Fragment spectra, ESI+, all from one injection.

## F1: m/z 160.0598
86.060 9 C4H8NO+ (C2H2O3 lost)
88.039 15 C3H6NO2+ (C3H4O2 lost)
114.054 14 C5H8NO2+ (CH2O2 lost)
132.065 94 C5H10NO3+ (CO lost)
160.061 100 C6H10NO4+ (precursor)
ID: Tentative composition C6H10NO4+. A better scan would help confirm this. tR 0.3 min.

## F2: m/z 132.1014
86.096 100 C5H12N+ (CH2O2 lost)
132.101 41 C6H14NO2+ (precursor)
ID: C6H14NO2+; most likely C6H13NO2 as [M+H]+. No structure assigned. Likely class: Carboxylic acids and derivatives. tR 0.4 min.
Candidates for C6H13NO2 [M+H]+, with the chance of each: Isoleucine, CCC(C)C(N)C(=O)O 30% | Leucine, CC(C)CC(N)C(=O)O 5% | other 65%

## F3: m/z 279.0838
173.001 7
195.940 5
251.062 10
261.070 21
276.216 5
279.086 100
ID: Tentative composition C12H16NaO6+. A better scan would help confirm this. tR 2.7 min.

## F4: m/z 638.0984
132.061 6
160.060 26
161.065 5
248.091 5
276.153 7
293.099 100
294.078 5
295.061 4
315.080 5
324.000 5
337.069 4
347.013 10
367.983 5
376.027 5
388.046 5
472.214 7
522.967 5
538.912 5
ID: Tentative formulas, best first: C30H24NO13S+, score 0.11. tR 0.5 min.

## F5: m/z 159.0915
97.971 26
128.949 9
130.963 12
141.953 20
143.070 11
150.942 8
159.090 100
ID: Tentative composition C10H11N2+. A better scan would help confirm this. tR 1.3 min.

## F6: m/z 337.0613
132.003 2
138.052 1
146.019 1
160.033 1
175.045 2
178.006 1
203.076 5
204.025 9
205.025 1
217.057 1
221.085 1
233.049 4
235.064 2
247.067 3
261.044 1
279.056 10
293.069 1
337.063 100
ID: Precursor loses CO2 to 293.069. Tentative formulas, best first: C13H13N4O5S+, score 0.15. tR 0.3 min.

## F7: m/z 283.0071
143.074 5
188.062 10
196.984 9
207.053 10
209.986 8
211.989 8
223.972 56 C9H7BrNO+ (C2H5NO lost)
224.975 11
225.885 7
237.002 14 C10H10BrN2+ (CH2O2 lost)
245.141 9
250.054 8
265.981 100 C11H9BrNO2+ (NH3 lost)
266.987 12
267.982 47
268.254 8
268.992 7 C10H10BrN2O2+ (CH2 lost)
ID: Tentative composition C11H12BrN2O2+. tR 2.5 min.
Candidates for C11H11BrN2O2 [M+H]+, with the chance of each: 5-Bromo-tryptophan, NC(Cc1c[nH]c2ccc(Br)cc12)C(=O)O 11% | 2-amino-3-(6-bromo-1H-indol-3-yl)propanoic acid, NC(Cc1c[nH]c2cc(Br)ccc12)C(=O)O 4% | other 85%

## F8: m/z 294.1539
132.065 25 C5H10NO3+ (C7H14O4 lost)
160.060 100 C6H10NO4+ (C6H14O3 lost)
161.064 8
247.093 4
276.144 4 C12H22NO6+ (H2O lost)
ID: C12H24NO7+; most likely C12H23NO7 as [M+H]+. No structure assigned. Likely class: Carboxylic acids and derivatives. tR 0.4 min.

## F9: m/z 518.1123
168.066 3
203.035 8
297.058 2
299.051 2
324.071 61 C18H12ClFN3+ (C6H10O7 lost)
325.073 15
326.067 12
327.073 2
342.078 20
343.089 5
344.076 8
518.112 100 C24H22ClFN3O7+ (precursor)
ID: Tentatively 1-hydroxymidazolam beta-glucuronide, O=C(O)C1OC(OCc2ncc3n2-c2ccc(Cl)cc2C(c2ccccc2F)=NC3)C(O)C(O)C1O or a related isomer (C24H21ClFN3O7, [M+H]+). Likely class: Benzodiazepines. tR 2.8 min.
Candidates for C24H21ClFN3O7 [M+H]+, with the chance of each: 1-hydroxymidazolam beta-glucuronide, O=C(O)C1OC(OCc2ncc3n2-c2ccc(Cl)cc2C(c2ccccc2F)=NC3)C(O)C(O)C1O 66% | 4-hydroxymidazolam beta-glucuronide, Cc1ncc2n1-c1ccc(Cl)cc1C(c1ccccc1F)=NC2OC1OC(C(=O)O)C(O)C(O)C1O 5% | other 29%

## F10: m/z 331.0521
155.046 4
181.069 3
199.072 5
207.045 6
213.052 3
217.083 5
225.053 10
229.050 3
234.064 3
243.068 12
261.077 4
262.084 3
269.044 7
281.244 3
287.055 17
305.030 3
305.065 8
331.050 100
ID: Tentative composition C10H16KN2O8+. This ion alone may not settle the call. tR 0.3 min.

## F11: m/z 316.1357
143.030 64 C4H8NaO4+ (C8H15NO3 lost)
148.836 25
182.041 100 C6H9NNaO4+ (C6H14O3 lost)
184.047 19
195.076 24
196.052 17
196.094 56 C8H15NNaO3+ (C4H8O4 lost)
197.089 14
214.133 13
257.049 15
257.077 16
271.081 34 C10H16NaO7+ (C2H7N lost)
272.075 15 C9H15NNaO7+ (C3H8 lost)
273.150 25
316.137 22 C12H23NNaO7+ (precursor)
ID: Tentative composition C12H23NNaO7+. A better scan would help confirm this. tR 0.6 min.

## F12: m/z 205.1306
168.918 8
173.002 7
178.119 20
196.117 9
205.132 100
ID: The ion is C10H18N2NaO+. A better scan would help confirm this. tR 3.0 min.

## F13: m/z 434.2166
150.933 2
161.010 3
199.113 3 C14H15O+
201.129 3 C14H17O+
241.842 4
258.185 32 C17H24NO+ (C6H8O6 lost)
259.191 5
260.191 2
290.913 2
292.913 2
302.062 3
309.998 3
327.927 2
359.022 2
387.246 3
391.173 2 C21H27O7+ (C2H5N lost)
404.840 3
434.217 100 C23H32NO7+ (precursor)
ID: Tentative composition C23H32NO7+. A better scan would help confirm this. tR 2.2 min.
Candidates for C23H31NO7 [M+H]+, with the chance of each: dextrorphan O-glucuronide, CN1CCC23CCCCC2C1Cc1ccc(OC2OC(C(=O)O)C(O)C(O)C2O)cc13 24% | CN1CCC23CCC1CC2CCc1ccc(OC2OC(C(=O)O)C(O)C(O)C2O)cc13 3% | other 73%

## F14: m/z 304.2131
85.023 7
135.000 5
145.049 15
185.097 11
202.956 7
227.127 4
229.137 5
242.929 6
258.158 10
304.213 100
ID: The ion is C15H30NO5+. A better scan would help confirm this. tR 2.6 min.

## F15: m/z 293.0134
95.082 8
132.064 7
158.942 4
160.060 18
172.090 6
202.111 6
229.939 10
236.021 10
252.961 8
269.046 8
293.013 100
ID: The ion is C9H10N4NaO2S2+. This ion alone may not settle the call. tR 2.5 min.

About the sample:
Species: Homo sapiens
MS platform: maXis
Study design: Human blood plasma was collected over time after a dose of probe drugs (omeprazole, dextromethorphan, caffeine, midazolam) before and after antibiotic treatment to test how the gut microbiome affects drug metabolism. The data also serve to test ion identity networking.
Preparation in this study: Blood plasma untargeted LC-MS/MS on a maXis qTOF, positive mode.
Time: 060 min after dosing
Treatment: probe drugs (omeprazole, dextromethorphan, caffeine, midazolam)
Material: blood plasma
Method: LC-MS/MS positive mode maXis
Clinical group: after antibiotics
Data set: INN - Drug Metabolism Blood
Tags: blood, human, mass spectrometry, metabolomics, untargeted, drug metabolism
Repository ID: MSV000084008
